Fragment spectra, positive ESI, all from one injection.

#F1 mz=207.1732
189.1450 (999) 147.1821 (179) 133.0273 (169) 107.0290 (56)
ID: Best ion formula, uncertain: C14H23O+. A better scan would help confirm this. Some main peaks are unassigned, so the spectrum may be mixed. RT = 21.1 min

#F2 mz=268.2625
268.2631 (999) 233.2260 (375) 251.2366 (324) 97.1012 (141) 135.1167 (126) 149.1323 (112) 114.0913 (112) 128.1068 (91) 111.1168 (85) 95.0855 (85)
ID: Neutral losses: NH3 to 251.2366, H2O + NH3 to 233.2260. Peaks explained: 251.2366 C17H31O+, 233.2260 C17H29+, 135.1167 C10H15+, 97.1012 C7H13+. A weak lead: FA 17:1 amide, C17H33NO, [M+H]+. RT = 21.8 min

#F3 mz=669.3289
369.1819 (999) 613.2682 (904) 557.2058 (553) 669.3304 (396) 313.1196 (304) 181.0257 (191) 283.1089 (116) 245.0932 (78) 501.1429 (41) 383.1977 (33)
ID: Neutral losses: C4H8 to 613.2682. Tentative formulas, best first: C41H46N2NaO5+ 0.13. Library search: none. RT = 23.2 min

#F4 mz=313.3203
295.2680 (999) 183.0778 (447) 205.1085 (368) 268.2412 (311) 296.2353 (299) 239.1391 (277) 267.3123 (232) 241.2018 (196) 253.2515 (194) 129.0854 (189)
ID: Best ion formula, uncertain: C19H41N2O+. Some main peaks are unassigned, so the spectrum may be mixed. RT = 22.2 min

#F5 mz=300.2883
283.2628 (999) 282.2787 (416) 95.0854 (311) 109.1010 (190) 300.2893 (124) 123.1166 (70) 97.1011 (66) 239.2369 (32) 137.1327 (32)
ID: Neutral losses: NH3 to 283.2628, H2O to 282.2787. Fragment formulas: 283.2628 C18H35O2+, 282.2787 C18H36NO+, 123.1166 C9H15+, 109.1010 C8H13+, 97.1011 C7H13+, 95.0854 C7H11+. [M+H]+ of C18H37NO2; probably Palmitoylethanolamide, CCCCCCCCCCCCCCCC(=O)NCCO or a near isomer. Class: Organonitrogen compounds. RT = 22.5 min.
Possible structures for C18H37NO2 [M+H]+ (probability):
- Palmitoylethanolamide, CCCCCCCCCCCCCCCC(=O)NCCO (0.75)
- 2-aminoethyl hexadecanoate, CCCCCCCCCCCCCCCC(=O)OCCN (0.04)
- none of these (0.21)

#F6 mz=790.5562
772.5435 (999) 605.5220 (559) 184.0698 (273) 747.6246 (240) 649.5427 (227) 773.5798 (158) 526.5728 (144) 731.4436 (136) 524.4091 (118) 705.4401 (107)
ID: Best ion formula, uncertain: C42H81NO10P+. RT = 21.7 min

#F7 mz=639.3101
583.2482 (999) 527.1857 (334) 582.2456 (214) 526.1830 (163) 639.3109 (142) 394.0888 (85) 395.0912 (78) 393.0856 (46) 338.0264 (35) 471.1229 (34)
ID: Neutral losses: C4H8 to 583.2482. Tentative formulas, best first: C31H47N2O12+ 0.17. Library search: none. RT = 22.4 min

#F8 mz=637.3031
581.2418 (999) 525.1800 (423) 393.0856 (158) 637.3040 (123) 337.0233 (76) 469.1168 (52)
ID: Neutral losses: C4H8 to 581.2418. Tentative formulas, best first: C27H50NaO15+ 0.40. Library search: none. RT = 22.2 min

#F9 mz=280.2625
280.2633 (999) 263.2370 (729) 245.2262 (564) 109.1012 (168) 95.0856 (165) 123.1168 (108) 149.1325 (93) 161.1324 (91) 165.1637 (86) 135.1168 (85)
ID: Neutral losses: NH3 to 263.2370, H2O + NH3 to 245.2262. Fragments: 263.2370 C18H31O+, 245.2262 C18H29+. Ion C18H34NO+, likely [M+H]+ of C18H33NO; structure open. Class: Fatty Acyls. RT = 22.8 min

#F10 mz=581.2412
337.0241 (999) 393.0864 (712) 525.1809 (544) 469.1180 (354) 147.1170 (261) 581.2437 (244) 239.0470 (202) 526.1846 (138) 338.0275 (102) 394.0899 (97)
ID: Neutral losses: C4H8 to 525.1809. Low-mass fragments fit 147.1170 C11H15+. No formula scored well. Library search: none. RT = 22.3 min

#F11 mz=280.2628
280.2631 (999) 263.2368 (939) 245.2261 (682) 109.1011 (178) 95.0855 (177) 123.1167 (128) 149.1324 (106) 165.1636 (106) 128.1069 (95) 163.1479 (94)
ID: Neutral losses: NH3 to 263.2368, H2O + NH3 to 245.2261. Assigned ions: 263.2368 C18H31O+, 245.2261 C18H29+. A weak lead: FA 18:2 amide, C18H33NO, [M+H]+. RT = 20.7 min

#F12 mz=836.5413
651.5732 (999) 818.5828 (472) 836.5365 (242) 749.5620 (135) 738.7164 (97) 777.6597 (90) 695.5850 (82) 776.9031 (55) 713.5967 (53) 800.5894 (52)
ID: Composition C46H79NO10P+; not identified further. A better scan would help confirm this. RT = 22.8 min

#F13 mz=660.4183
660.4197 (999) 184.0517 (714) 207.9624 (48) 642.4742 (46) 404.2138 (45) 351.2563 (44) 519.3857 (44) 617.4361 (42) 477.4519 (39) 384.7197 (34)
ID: A weak lead: PS O-28:3, C34H62NO9P, [M+H]+. A better scan would help confirm this. RT = 21.1 min

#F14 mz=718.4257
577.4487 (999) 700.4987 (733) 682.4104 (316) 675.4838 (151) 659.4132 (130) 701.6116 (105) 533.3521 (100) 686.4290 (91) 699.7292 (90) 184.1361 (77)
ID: Best ion formula, uncertain: C36H65NO11P+. A better scan would help confirm this. RT = 21.9 min

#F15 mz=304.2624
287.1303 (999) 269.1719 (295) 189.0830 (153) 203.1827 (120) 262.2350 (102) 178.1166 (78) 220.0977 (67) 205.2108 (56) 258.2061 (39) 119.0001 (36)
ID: Best ion formula, uncertain: C20H34NO+. Some main peaks are unassigned, so the spectrum may be mixed. RT = 20.9 min

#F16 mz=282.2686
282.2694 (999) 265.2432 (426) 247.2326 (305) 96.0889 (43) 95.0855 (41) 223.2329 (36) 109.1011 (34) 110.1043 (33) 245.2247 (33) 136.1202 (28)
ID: Neutral losses: NH3 to 265.2432, H2O + NH3 to 247.2326. No formula scored well. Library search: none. RT = 21.1 min

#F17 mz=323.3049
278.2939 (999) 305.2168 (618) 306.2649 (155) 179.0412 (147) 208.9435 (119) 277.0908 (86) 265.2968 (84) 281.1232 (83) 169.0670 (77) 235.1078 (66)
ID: Composition C20H39N2O+; not identified further. A better scan would help confirm this. Some main peaks are unassigned, so the spectrum may be mixed. RT = 20.8 min

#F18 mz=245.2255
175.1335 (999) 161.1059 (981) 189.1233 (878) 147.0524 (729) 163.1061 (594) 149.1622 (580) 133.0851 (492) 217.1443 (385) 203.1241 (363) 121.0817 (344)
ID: Composition C18H29+; not identified further. A better scan would help confirm this. Some main peaks are unassigned, so the spectrum may be mixed. RT = 22.0 min

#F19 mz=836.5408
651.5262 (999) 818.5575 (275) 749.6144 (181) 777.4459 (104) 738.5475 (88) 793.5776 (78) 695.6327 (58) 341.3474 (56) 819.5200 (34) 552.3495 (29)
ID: Best ion formula, uncertain: C46H79NO10P+. RT = 21.5 min

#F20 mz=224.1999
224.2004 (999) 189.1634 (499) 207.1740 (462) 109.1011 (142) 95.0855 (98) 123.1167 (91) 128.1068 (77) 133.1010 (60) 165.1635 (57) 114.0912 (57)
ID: Neutral losses: NH3 to 207.1740, H2O + NH3 to 189.1634. Main product ions: 207.1740 C14H23O+, 189.1634 C14H21+, 128.1068 C7H14NO+, 123.1167 C9H15+, 109.1011 C8H13+, 95.0855 C7H11+. A weak lead: FA 14:2 amide, C14H25NO, [M+H]+. RT = 20.9 min

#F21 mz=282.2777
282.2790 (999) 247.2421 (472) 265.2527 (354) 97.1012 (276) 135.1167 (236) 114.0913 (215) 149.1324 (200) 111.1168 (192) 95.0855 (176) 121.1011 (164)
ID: Neutral losses: NH3 to 265.2527, H2O + NH3 to 247.2421. Assigned ions: 265.2527 C18H33O+, 247.2421 C18H31+, 149.1324 C11H17+, 135.1167 C10H15+, 114.0913 C6H12NO+, 97.1012 C7H13+. A weak lead: FA 18:1 amide, C18H35NO, [M+H]+. RT = 23.5 min

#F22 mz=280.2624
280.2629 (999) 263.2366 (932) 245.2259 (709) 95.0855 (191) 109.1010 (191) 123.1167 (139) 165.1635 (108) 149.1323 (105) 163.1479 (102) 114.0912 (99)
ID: Neutral losses: NH3 to 263.2366, H2O + NH3 to 245.2259. Main product ions: 263.2366 C18H31O+, 245.2259 C18H29+, 165.1635 C12H21+, 123.1167 C9H15+, 109.1010 C8H13+, 95.0855 C7H11+. A weak lead: FA 18:2 amide, C18H33NO, [M+H]+. RT = 21.8 min

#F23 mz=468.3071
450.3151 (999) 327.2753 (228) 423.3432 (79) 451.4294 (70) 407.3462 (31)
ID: Best ion formula, uncertain: C22H47NO7P+. Some main peaks are unassigned, so the spectrum may be mixed. RT = 21.7 min

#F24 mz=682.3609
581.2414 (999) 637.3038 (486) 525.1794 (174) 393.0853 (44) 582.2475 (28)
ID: Neutral losses: C2H7N to 637.3038. Tentative formulas, best first: C35H56NO10S+ 0.12. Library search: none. RT = 22.2 min

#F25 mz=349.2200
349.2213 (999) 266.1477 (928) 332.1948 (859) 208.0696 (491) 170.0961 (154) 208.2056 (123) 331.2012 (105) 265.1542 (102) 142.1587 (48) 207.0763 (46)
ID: Neutral losses: NH3 to 332.1948. Low-mass fragments fit 142.1587 C9H20N+. Tentative formulas, best first: C16H30N4NaO3+ 0.46. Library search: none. RT = 21.9 min

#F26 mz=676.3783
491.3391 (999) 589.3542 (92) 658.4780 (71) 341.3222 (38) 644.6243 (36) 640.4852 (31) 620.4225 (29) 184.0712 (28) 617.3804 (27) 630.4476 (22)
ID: A weak lead: PS 27:3;O, C33H58NO11P, [M+H]+. A better scan would help confirm this. RT = 21.4 min

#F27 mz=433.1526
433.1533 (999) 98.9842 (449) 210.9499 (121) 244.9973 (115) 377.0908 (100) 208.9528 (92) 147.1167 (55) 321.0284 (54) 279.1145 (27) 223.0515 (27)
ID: Neutral losses: C4H8 to 377.0908. Low-mass fragments fit 147.1167 C11H15+. No formula scored well. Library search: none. RT = 22.1 min

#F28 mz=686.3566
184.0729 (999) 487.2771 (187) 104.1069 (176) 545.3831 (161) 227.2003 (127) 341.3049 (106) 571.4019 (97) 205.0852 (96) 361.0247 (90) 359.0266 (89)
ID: Low-mass fragments fit 104.1069 C5H14NO+. Possible markers: 104.1069 (choline). No formula scored well. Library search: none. RT = 23.2 min

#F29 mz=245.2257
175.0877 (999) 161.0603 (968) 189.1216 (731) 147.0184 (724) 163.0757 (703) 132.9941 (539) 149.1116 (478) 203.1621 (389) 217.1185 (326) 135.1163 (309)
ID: Composition C18H29+; not identified further. A better scan would help confirm this. Some main peaks are unassigned, so the spectrum may be mixed. RT = 20.9 min

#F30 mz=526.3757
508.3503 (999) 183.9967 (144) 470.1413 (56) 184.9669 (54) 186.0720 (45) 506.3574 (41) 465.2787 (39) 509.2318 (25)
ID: Best ion formula, uncertain: C26H55NO7P+. Class: Glycerophospholipids. The selected precursor is its M+2 isotope peak. RT = 23.0 min

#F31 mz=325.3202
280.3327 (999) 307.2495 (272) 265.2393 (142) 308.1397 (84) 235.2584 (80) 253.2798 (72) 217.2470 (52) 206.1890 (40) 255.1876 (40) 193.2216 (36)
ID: Best ion formula, uncertain: C20H41N2O+. A better scan would help confirm this. Some main peaks are unassigned, so the spectrum may be mixed. RT = 22.8 min

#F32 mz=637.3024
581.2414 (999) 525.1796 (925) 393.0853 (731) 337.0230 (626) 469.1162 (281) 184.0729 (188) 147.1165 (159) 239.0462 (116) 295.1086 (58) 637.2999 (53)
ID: Neutral losses: C4H8 to 581.2414. Peaks explained: 581.2414 C29H43O8P2+, 525.1796 C25H35O8P2+. Best ion formula, uncertain: C33H51O8P2+. RT = 23.3 min

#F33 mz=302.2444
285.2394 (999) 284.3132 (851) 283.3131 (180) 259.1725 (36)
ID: Composition C18H33NNaO+; not identified further. Another ion of the same compound would help confirm this. RT = 22.8 min

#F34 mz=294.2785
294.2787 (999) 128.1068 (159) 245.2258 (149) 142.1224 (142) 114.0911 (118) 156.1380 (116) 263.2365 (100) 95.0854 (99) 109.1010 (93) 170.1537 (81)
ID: Neutral losses: CH5N to 263.2365. Peaks explained: 263.2365 C18H31O+, 245.2258 C18H29+, 156.1380 C9H18NO+, 142.1224 C8H16NO+, 128.1068 C7H14NO+, 114.0911 C6H12NO+. A weak lead: FA 18:2 amide of methylamine, C19H35NO, [M+H]+. RT = 22.2 min

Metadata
Organism or sample type: Mus musculus
MS platform: LTQ Orbitrap Velos
Preparation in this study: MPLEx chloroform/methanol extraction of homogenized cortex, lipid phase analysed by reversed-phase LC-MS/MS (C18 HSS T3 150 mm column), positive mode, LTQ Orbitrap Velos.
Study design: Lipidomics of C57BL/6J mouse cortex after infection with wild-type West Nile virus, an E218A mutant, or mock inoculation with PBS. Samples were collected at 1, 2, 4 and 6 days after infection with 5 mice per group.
This injection: treatment: wild-type West Nile virus; strain: C57BL/6J; material: brain cortex; time: 1 days; method: LC-MS/MS lipidomics, positive mode, C18 150 mm; extract: MPLEx chloroform/methanol, lipid phase
Title: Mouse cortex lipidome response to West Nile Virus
Keywords: omics, lipidomics, WNV
